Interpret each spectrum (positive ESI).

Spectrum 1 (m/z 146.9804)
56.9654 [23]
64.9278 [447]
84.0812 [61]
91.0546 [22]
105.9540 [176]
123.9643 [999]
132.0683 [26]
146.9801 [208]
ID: Likely inorganic or metal-containing ion. Confidence 0.80. It comes off at 2760 s.

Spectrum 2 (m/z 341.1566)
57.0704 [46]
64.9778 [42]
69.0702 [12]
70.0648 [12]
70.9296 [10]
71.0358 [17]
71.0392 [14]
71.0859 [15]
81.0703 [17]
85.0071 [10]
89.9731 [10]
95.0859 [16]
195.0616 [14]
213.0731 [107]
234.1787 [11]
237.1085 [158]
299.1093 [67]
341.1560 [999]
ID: Neutral losses: C3H6 to 299.1093. Small ions: 95.0859 C7H11+, 81.0703 C6H9+, 71.0859 C5H11+, 70.0648 C4H8N+, 69.0702 C5H9+, 57.0704 C4H9+. Formula: undetermined. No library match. It comes off at 2754 s.

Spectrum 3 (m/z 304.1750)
58.0658 [81]
64.9779 [30]
69.0341 [68] C4H5O+ from *C(=O)C(=C)C
90.0918 [23]
91.0544 [183] C7H7+
97.1018 [37]
113.0598 [999] C6H9O2+ from *CCOC(=O)C(=C)C
212.2364 [26]
215.1280 [146] C11H19O4+ (C3H7NO2 lost)
ID: Likely C=C(C)C(=O)OCCOCCOCCOC(=O)C(=C)C (C14H22O6, [M+NH4]+). Class: Carboxylic acids and derivatives. Confidence 0.74. It comes off at 2763 s.
Ranked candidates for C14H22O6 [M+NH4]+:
C=C(C)C(=O)OCCOCCOCCOC(=O)C(=C)C (74%)
something else (26%)

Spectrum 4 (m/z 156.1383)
55.0550 [24]
58.0658 [999] C3H8N+ (C6H10O lost)
72.9376 [241]
73.9381 [105]
83.0495 [79] C5H7O+ (C4H11N lost)
83.0733 [28]
90.9480 [68]
91.9485 [26]
110.0967 [27]
113.9637 [187]
114.0662 [59]
114.9655 [133]
128.1070 [36]
131.9743 [22]
132.9762 [28]
156.1380 [198] precursor
ID: Likely Triacetonamine, CC1(C)CC(=O)CC(C)(C)N1 (C9H17NO, [M+H]+). Class: Piperidines. Confidence 0.88. It comes off at 2795 s.
Ranked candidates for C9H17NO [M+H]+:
Triacetonamine, CC1(C)CC(=O)CC(C)(C)N1 (88%)
something else (12%)

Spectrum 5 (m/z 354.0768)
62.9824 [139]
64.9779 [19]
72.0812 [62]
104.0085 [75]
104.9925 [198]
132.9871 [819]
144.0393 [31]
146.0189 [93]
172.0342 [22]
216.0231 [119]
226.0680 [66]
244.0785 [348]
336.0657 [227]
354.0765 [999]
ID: Neutral losses: H2O to 336.0657. Small ions: 72.0812 C4H10N+. Formula: undetermined. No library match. It comes off at 2763 s.

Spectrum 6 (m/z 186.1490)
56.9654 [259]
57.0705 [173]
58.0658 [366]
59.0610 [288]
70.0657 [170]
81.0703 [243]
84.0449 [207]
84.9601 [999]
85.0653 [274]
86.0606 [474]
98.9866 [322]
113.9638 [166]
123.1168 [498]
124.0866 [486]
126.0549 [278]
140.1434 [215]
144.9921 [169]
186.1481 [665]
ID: Ion formula probably C10H20NO2+. It comes off at 2791 s.

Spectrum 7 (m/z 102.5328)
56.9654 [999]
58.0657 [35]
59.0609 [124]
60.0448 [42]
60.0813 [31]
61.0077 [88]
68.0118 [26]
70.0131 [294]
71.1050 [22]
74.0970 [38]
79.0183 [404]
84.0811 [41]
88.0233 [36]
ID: Formula: undetermined. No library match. It comes off at 2760 s.

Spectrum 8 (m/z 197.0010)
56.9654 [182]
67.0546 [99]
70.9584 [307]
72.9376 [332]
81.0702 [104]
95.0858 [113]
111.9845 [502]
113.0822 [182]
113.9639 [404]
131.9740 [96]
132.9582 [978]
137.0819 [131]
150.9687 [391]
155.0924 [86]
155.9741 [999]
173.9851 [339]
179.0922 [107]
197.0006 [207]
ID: Likely inorganic or metal-containing ion. Confidence 0.80. It comes off at 2790 s.

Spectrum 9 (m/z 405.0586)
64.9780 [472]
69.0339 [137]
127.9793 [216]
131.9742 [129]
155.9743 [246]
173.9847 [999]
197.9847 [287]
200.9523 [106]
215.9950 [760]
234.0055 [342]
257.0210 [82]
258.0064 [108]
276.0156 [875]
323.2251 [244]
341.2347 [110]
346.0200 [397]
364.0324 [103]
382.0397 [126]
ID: Neutral losses: C5H7NO3 to 276.0156. Small ions: 69.0339 C4H5O+. Formula: undetermined. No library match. It comes off at 2756 s.

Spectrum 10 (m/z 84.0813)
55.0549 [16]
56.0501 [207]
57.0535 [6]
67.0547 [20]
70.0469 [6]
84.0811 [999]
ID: Neutral losses: C2H4 to 56.0501. Small ions: 67.0547 C5H7+. Formula: undetermined. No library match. It comes off at 2777 s.

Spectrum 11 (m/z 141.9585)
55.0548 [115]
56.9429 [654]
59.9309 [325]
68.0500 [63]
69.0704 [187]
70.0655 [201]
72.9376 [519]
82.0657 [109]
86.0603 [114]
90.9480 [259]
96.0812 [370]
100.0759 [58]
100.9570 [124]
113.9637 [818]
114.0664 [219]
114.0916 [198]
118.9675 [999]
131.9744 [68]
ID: Likely inorganic or metal-containing ion. Confidence 0.80. It comes off at 2784 s.

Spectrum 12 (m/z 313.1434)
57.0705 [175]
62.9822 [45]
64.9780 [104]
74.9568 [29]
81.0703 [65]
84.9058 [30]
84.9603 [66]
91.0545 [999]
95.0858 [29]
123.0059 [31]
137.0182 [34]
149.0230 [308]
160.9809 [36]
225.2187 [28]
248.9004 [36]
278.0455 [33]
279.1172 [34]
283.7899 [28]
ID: Formula candidates: C19H21O4+, score 0.60. Under C19H21O4+: peaks explained: 149.0230 C8H5O3+, 91.0545 C7H7+, 81.0703 C6H9+, 57.0705 C4H9+. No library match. It comes off at 2759 s.

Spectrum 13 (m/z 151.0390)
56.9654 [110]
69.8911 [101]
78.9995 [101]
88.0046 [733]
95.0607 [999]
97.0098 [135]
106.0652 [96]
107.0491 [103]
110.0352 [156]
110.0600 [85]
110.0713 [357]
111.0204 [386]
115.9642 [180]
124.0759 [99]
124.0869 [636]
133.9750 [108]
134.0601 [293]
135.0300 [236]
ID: Neutral losses: CO2 to 107.0491. Small ions: 110.0352 C4H4N3O+, 107.0491 C7H7O+. Formula: undetermined. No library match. It comes off at 2768 s.

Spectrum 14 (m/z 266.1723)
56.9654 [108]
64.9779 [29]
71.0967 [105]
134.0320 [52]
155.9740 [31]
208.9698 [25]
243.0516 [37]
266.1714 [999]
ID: Ion formula C13H25NNaO3+; adduct and structure open. Another ion of the same compound would help confirm this. It comes off at 2769 s.

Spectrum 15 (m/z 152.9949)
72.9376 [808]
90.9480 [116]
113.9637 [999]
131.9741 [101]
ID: Likely inorganic or metal-containing ion. Confidence 0.80. It comes off at 2771 s.

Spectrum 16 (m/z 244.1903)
55.0549 [260] C4H7+ (C9H19NO3 lost)
56.9654 [276]
57.0704 [109] C4H9+ (C9H17NO3 lost)
64.9779 [107]
67.0547 [107] C5H7+ (C8H19NO3 lost)
69.0704 [278] C5H9+ (C8H17NO3 lost)
71.0957 [107]
72.0812 [232] C4H10N+ (C9H16O3 lost)
81.0702 [331] C6H9+ (C7H17NO3 lost)
83.0857 [245] C6H11+ (C7H15NO3 lost)
84.9601 [121]
95.0858 [114] C7H11+ (C6H15NO3 lost)
107.9667 [264]
112.0506 [999]
132.1017 [110] C6H14NO2+ (C7H12O lost)
176.0655 [146]
180.1738 [103] C12H22N+ (CH2O2 + H2O lost)
226.1799 [882] C13H24NO2+ (H2O lost)
ID: Ion formula C13H26NO3+; adduct and structure open. Confidence 1.00. It comes off at 2790 s.

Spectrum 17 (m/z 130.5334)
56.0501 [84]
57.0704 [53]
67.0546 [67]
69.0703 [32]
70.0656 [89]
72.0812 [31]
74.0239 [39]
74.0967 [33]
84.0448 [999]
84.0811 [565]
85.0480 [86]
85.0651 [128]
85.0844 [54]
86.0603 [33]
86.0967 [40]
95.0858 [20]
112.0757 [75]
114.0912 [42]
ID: Formula: undetermined. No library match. It comes off at 2757 s.

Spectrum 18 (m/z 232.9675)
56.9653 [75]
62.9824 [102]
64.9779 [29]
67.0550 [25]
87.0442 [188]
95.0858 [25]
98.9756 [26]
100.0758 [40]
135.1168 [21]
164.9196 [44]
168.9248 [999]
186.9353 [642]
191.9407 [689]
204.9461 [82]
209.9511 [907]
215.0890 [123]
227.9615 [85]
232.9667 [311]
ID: Likely inorganic or metal-containing ion. Confidence 0.80. It comes off at 2784 s.

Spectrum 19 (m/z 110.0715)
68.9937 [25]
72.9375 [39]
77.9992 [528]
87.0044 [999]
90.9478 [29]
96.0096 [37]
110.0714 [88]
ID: Ion formula probably C5H8N3+. A better scan would help confirm this. Some main peaks are unassigned, so the spectrum may be mixed. It comes off at 2794 s.

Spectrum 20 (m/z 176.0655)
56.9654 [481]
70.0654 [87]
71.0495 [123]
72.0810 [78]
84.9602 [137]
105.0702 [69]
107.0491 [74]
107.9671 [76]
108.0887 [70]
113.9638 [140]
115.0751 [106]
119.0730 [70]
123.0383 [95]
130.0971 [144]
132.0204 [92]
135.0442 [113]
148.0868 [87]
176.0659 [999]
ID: Small ions: 105.0702 C8H9+. Formula: undetermined. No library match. It comes off at 2776 s.

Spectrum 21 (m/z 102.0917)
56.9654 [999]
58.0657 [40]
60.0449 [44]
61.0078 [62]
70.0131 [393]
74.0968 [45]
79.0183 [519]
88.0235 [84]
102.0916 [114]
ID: Ion formula probably C5H12NO+. Another ion of the same compound would help confirm this. Some main peaks are unassigned, so the spectrum may be mixed. It comes off at 2761 s.

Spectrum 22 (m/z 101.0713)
55.0549 [80]
56.0502 [36]
59.0610 [999] C2H7N2+ (C2H2O lost)
60.0450 [93] C2H6NO+ (C2H3N lost)
101.0714 [100] precursor
ID: C4H9N2O+; most likely C4H8N2O as [M+H]+. No structure assigned. Class: Carboxylic acids and derivatives. Confidence 0.82. It comes off at 2794 s.
Ranked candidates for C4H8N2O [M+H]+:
N-(1-aminoethylidene)acetamide, CC(=O)N=C(C)N (10%)
N-(methyliminomethyl)acetamide, CN=CNC(C)=O (5%)
something else (85%)

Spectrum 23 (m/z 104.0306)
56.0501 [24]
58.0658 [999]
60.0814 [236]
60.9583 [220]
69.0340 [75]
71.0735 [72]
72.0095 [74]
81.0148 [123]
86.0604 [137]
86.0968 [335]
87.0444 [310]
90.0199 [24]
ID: Formula: undetermined. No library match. It comes off at 2764 s.

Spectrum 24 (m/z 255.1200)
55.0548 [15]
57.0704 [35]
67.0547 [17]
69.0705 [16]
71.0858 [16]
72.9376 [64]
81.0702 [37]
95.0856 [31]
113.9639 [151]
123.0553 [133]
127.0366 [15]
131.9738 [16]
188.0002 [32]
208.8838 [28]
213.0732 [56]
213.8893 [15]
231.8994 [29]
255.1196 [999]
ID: Neutral losses: C3H6 to 213.0732. Small ions: 123.0553 C6H7N2O+, 95.0856 C7H11+, 81.0702 C6H9+, 71.0858 C5H11+, 67.0547 C5H7+. Formula: undetermined. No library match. It comes off at 2763 s.

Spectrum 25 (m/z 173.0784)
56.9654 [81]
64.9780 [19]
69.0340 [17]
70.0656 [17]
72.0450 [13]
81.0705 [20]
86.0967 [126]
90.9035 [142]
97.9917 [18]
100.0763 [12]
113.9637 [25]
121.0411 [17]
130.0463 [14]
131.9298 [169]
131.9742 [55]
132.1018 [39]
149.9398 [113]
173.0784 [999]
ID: Small ions: 70.0656 C4H8N+. Formula: undetermined. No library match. It comes off at 2775 s.

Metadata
Instrument: Q Exactive Plus
Study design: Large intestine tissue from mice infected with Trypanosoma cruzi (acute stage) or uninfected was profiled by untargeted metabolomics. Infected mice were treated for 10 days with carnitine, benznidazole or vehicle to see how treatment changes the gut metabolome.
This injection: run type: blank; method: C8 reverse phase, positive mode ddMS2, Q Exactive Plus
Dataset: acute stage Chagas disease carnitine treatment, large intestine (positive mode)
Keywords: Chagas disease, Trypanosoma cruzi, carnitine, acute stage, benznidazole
